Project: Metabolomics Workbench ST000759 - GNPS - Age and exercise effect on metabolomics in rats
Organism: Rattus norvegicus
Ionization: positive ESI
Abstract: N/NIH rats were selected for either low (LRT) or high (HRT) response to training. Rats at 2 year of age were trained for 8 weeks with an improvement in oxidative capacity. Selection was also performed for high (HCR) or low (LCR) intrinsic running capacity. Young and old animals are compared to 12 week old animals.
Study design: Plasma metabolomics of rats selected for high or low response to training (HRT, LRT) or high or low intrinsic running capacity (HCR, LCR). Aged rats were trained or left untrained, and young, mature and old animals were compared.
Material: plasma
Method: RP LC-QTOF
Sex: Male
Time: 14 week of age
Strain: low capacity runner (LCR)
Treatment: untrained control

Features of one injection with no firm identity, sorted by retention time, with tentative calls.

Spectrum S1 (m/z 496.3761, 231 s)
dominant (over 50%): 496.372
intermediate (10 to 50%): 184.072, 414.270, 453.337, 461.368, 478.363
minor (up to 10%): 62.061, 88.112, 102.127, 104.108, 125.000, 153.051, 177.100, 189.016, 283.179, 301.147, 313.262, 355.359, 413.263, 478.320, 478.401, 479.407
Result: Composition C25H55NO6P+; not identified further.

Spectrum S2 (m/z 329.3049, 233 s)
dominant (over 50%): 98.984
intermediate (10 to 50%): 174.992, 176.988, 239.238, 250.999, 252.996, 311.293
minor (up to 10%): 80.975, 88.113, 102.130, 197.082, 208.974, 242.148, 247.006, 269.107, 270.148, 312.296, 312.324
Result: Ion C20H41O3+, likely [M+H]+ of C20H40O3; structure open. Some main peaks are unassigned, so the spectrum may be mixed.

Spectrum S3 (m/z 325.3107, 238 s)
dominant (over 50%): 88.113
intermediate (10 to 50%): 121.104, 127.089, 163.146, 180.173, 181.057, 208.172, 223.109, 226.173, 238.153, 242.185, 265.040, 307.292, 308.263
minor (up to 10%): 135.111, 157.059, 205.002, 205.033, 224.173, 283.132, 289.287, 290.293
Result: Tentative composition C21H41O2+. A better scan would help confirm this.

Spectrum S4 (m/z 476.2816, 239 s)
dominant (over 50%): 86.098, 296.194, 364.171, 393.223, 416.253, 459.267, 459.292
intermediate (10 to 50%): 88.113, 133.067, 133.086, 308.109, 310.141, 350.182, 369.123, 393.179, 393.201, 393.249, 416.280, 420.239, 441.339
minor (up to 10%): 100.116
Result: Fragments with one fitting formula: 88.113 C5H14N+, 86.098 C5H12N+. Possible markers: 86.098 (leucine or isoleucine immonium).

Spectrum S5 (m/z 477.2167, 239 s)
dominant (over 50%): 229.002 [C5H11O6P2+], 435.170 [C19H33O7P2+ loss of C3H6], 477.216 [C22H39O7P2+ (precursor)]
intermediate (10 to 50%): 165.030 [C5H10O4P+], 183.041, 379.104, 417.155
minor (up to 10%): 117.009, 147.019
Result: Tentative composition C22H39O7P2+. Class: Benzene and substituted derivatives. (p = 0.74)

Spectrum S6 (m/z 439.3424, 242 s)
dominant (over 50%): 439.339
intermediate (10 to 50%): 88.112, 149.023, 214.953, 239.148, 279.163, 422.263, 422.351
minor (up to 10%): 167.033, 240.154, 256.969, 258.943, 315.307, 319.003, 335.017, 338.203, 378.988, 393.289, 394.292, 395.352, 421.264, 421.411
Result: Tentative composition C26H47O5+. A better scan would help confirm this.

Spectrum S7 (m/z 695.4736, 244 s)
dominant (over 50%): 219.175 [C15H23O+], 580.538, 678.445 [C40H60N3O6+ loss of NH3], 695.473 [C40H63N4O6+ (precursor)]
intermediate (10 to 50%): 242.115
minor (up to 10%): 269.095, 305.119 [C20H17O3+], 413.265 [C21H37N2O6+], 433.122, 460.279 [C25H38N3O5+], 489.185, 579.530, 622.393, 635.239
Result: Tentative composition C40H63N4O6+. (p = 0.67)

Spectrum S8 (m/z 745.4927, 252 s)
dominant (over 50%): 219.174 [C15H23O+], 745.490 [C44H65N4O6+ (precursor)]
intermediate (10 to 50%): 728.464 [C44H62N3O6+ loss of NH3]
minor (up to 10%): 163.111 [C11H15O+], 672.401
Result: Tentatively CC(C)(C)c1cc(Cn2c(=O)n(Cc3cc(C(C)(C)C)c(O)c(C(C)(C)C)c3)c(=O)n(Cc3cc(C(C)(C)C)c(O)c(C(C)(C)C)c3)c2=O)ccc1O (C44H61N3O6, [M+NH4]+). Class: Benzene and substituted derivatives. (p = 0.67).
Possible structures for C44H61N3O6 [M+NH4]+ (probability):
  CC(C)(C)c1cc(Cn2c(=O)n(Cc3cc(C(C)(C)C)c(O)c(C(C)(C)C)c3)c(=O)n(Cc3cc(C(C)(C)C)c(O)c(C(C)(C)C)c3)c2=O)ccc1O, p=67%
  other, p=33%

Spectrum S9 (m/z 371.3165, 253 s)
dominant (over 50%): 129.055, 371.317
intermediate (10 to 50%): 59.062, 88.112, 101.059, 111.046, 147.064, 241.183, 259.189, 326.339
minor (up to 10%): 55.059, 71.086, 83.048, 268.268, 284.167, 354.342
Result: Tentative composition C22H43O4+. A better scan would help confirm this.

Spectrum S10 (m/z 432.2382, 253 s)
dominant (over 50%): 415.213 [C24H31O6+ loss of NH3], 432.243 [C24H34NO6+ (precursor)]
intermediate (10 to 50%): 119.085 [C9H11+], 135.081 [C9H11O+], 298.280, 299.286, 415.256
minor (up to 10%): 88.114, 102.129, 107.085 [C8H11+], 129.056 [C6H9O3+], 175.152, 176.156, 281.133, 349.202, 397.328, 415.302
Result: Tentative composition C24H34NO6+. The call may need more than this one scan. (p = 0.63)

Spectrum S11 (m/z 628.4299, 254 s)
dominant (over 50%): 628.434 [C32H64NNaO7P+ (precursor)]
intermediate (10 to 50%): 177.090 [C11H13O2+], 569.360 [C29H55NaO7P+ loss of C3H9N]
minor (up to 10%): 104.107 [C5H14NO+], 133.062 [C7H10NaO+], 146.980, 238.155, 413.265, 414.264, 415.231, 423.378, 611.429
Result: Likely the lipid LPC 24:1 (C32H64NO7P, [M+Na]+). (p = 0.76)

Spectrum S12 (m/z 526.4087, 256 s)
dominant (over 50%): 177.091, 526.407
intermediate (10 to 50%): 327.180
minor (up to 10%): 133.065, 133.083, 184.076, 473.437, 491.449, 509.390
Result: Ranked ion formulas (unconfirmed): C30H56NO6+, score 0.24.

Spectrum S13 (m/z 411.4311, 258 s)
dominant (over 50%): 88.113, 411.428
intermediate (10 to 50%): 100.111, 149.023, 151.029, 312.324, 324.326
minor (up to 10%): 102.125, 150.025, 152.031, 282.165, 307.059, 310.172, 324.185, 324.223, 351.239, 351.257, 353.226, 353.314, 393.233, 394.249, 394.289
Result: Fragments with one fitting formula: 100.111 C6H14N+, 88.113 C5H14N+.

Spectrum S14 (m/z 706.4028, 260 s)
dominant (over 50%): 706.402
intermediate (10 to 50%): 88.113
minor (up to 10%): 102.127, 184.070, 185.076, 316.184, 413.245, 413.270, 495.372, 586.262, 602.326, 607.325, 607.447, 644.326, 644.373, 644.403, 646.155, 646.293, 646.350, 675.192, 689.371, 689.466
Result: Fragments with one fitting formula: 102.127 C6H16N+, 88.113 C5H14N+.

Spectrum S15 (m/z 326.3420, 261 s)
dominant (over 50%): 326.341 [C21H44NO+ (precursor)]
intermediate (10 to 50%): 88.113 [C5H14N+]
minor (up to 10%): 89.115, 117.090, 127.088, 130.123 [C7H16NO+ loss of C14H28], 157.058, 196.148, 197.133, 209.173, 239.145, 239.155, 242.189, 266.150, 267.147, 284.128, 284.162, 284.295 [C18H38NO+ loss of C3H6], 308.214, 308.303, 309.159, 309.230
Result: Ion C21H44NO+, likely [M+H]+ of C21H43NO; structure open. (p = 0.74)

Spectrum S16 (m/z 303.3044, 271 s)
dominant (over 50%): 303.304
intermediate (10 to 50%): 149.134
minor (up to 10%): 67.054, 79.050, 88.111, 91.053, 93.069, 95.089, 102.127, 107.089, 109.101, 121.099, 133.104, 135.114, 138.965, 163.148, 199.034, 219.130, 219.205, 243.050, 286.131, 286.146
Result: Fragments with one fitting formula: 163.148 C12H19+, 149.134 C11H17+, 109.101 C8H13+, 102.127 C6H16N+, 88.111 C5H14N+, 67.054 C5H7+.

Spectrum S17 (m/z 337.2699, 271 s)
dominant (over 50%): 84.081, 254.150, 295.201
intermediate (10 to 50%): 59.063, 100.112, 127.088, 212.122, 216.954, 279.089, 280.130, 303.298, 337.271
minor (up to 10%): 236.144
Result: Fragments with one fitting formula: 127.088 C6H11N2O+, 100.112 C6H14N+, 84.081 C5H10N+. Possible markers: 84.081 (lysine or pipecolate immonium).

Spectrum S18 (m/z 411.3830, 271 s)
dominant (over 50%): 109.101 [C8H13+], 411.383 [C26H51O3+ (precursor)]
intermediate (10 to 50%): 127.113, 393.377
minor (up to 10%): 57.074, 67.055 [C5H7+], 74.098, 88.113, 267.265, 267.276, 303.299, 338.341, 394.298
Result: Tentative composition C26H51O3+. Another ion of the same compound would help confirm this. (p = 0.88)

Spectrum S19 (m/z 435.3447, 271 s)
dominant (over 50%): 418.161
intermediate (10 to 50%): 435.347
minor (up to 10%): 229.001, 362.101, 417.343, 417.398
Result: Tentative composition C27H47O4+. A better scan would help confirm this. Some main peaks are unassigned, so the spectrum may be mixed.

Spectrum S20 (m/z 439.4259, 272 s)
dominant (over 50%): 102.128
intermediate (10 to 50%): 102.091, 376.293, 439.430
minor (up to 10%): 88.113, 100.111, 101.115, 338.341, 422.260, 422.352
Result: Ranked ion formulas (unconfirmed): C27H55N2O2+, score 0.18. Fragments with one fitting formula: 102.128 C6H16N+.

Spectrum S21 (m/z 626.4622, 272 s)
dominant (over 50%): 433.404 [C29H53O2+ loss of C6H11NO6]
intermediate (10 to 50%): 573.415 [C35H57O6+ loss of 2 H2O + NH3], 626.461 [C35H64NO8+ (precursor)]
minor (up to 10%): 457.402 [C31H53O2+ loss of C4H11NO6], 475.413, 609.432 [C35H61O8+ loss of NH3]
Result: Ion C35H64NO8+, likely [M+NH4]+ of C35H60O8; structure open. (p = 0.82).
Possible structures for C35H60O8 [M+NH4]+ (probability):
  CCCCCCCCCCCCCCCCCCCCCCCc1cc(O)cc(OC2OC(C(=O)O)C(O)C(O)C2O)c1 (in silico), p=14%
  CCCCCCCCCCCCCCCCCCCCCc1cc(OC)c(C)c(OC2OC(C(=O)O)C(O)C(O)C2O)c1 (in silico), p=3%
  other, p=83%

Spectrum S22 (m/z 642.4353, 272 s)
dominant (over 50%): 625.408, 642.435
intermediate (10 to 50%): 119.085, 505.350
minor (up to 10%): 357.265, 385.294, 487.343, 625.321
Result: Ranked ion formulas (unconfirmed): C38H60NO7+, score 0.58. If C38H60NO7+: main product ions: 625.408 C38H57O7+, 505.350 C30H49O6+, 487.343 C30H47O5+, 385.294 C22H41O5+, 119.085 C9H11+. Losses from the precursor: NH3 to 625.408.
